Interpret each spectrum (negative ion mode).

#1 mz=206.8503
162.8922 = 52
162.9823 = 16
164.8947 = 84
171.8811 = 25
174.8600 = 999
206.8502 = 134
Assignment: Likely inorganic or metal-containing ion. Eluted at 1757 s. CE 21.5.

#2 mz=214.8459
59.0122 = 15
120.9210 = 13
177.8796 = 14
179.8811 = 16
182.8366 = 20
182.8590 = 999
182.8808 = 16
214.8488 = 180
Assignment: Likely inorganic or metal-containing ion. The spectrum may be mixed. Eluted at 1757 s. CE 21.5.

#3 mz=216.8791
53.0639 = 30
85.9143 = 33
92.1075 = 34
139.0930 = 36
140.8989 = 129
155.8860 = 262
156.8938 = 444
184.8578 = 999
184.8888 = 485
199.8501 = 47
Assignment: Likely inorganic or metal-containing ion. The spectrum may be mixed. Eluted at 1757 s. CE 21.5.

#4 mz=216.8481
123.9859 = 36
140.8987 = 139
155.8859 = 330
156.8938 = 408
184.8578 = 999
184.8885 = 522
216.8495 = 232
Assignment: Likely inorganic or metal-containing ion. The spectrum may be mixed. Eluted at 1758 s. CE 21.5.

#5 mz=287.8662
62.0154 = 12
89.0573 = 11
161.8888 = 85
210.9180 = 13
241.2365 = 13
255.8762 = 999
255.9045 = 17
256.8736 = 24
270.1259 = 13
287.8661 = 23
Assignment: Likely inorganic or metal-containing ion. This scan alone may not settle the call. Eluted at 1759 s. CE 21.5.

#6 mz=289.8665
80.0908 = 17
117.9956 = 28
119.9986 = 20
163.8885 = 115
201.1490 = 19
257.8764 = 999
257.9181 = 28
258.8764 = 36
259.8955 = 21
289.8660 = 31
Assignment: Likely inorganic or metal-containing ion. This scan alone may not settle the call. Eluted at 1759 s. CE 21.5.

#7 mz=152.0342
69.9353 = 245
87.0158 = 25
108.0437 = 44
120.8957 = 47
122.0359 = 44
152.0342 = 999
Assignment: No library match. Formula: undetermined. Neutral losses: CO2 to 108.0437. Eluted at 1759 s. CE 21.5.

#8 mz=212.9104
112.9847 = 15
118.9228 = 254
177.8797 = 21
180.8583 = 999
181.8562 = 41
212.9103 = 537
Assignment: Likely inorganic or metal-containing ion. The spectrum may be mixed. Eluted at 1760 s. CE 21.5.

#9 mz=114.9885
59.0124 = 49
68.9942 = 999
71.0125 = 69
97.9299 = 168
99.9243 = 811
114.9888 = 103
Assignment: Likely inorganic or metal-containing ion. This scan alone may not settle the call. The spectrum may be mixed. Eluted at 1760 s. CE 21.5.

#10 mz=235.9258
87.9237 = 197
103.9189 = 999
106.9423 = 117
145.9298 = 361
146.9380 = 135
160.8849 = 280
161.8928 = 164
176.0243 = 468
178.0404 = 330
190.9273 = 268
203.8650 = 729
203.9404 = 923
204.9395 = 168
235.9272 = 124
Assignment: Likely inorganic or metal-containing ion. Eluted at 1762 s. CE 21.5.

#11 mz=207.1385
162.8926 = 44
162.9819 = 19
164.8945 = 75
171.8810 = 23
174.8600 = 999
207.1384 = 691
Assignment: Ion formula C13H19O2-; adduct and structure open. May be an in-source fragment. Some main peaks are unassigned, so the spectrum may be mixed. The spectrum may be mixed. Eluted at 1762 s. CE 21.5.

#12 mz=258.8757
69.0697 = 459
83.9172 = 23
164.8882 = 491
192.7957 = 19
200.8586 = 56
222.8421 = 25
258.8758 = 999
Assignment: Likely inorganic or metal-containing ion. Eluted at 1762 s. CE 21.5.

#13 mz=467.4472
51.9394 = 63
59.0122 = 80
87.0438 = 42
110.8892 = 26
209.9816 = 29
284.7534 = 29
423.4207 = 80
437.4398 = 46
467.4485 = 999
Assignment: Ion formula C30H59O3-; adduct and structure open. This scan alone may not settle the call. Eluted at 1762 s. CE 21.5.

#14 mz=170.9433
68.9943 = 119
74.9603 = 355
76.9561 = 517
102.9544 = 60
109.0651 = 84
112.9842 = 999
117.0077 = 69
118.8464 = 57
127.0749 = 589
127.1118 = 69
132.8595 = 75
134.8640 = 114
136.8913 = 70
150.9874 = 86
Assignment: Likely inorganic or metal-containing ion. The spectrum may be mixed. Eluted at 1762 s. CE 21.5.

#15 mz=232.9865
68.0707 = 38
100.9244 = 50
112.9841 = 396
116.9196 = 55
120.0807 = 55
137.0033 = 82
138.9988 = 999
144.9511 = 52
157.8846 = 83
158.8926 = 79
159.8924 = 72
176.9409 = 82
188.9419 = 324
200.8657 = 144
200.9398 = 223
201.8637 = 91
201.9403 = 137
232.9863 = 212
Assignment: Likely inorganic or metal-containing ion. The spectrum may be mixed. Eluted at 1764 s. CE 21.5.

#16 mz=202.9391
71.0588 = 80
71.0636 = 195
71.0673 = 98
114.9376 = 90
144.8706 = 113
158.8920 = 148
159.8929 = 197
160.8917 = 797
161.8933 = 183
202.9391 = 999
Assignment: Likely inorganic or metal-containing ion. Eluted at 1764 s. CE 21.5.

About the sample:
Organism: Solanum lycopersicum
MS platform: Thermo Q Exactive Plus Orbitrap
Strain: Moneymaker
Material: roots
Method: C30 reversed phase, negative mode
Extract: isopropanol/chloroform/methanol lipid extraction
Treatment: control (no waterlogging)
Sample: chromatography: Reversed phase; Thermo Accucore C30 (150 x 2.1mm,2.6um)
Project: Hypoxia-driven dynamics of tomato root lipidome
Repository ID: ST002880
